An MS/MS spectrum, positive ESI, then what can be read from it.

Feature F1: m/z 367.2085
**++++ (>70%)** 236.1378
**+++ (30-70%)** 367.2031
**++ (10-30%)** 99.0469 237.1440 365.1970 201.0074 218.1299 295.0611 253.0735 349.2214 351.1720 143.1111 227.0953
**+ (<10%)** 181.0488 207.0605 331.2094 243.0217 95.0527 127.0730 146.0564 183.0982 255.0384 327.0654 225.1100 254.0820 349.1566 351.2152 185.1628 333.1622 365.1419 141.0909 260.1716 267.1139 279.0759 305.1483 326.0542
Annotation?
Ion formula probably C18H32NaO6+. The call may need more than this one scan. Elutes at 172 s.

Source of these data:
Organism or sample type: Homo sapiens
Acquired on: maXis
Preparation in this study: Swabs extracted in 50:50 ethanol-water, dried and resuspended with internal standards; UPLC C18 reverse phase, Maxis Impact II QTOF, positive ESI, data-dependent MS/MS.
Run details: method: reverse phase C18, positive ESI, Maxis Impact II; material: skin swab, armpit; time: Week 9; clinical group: healthy
Data set: Lululemon clothes study
Keywords: clothes, beauty
Repository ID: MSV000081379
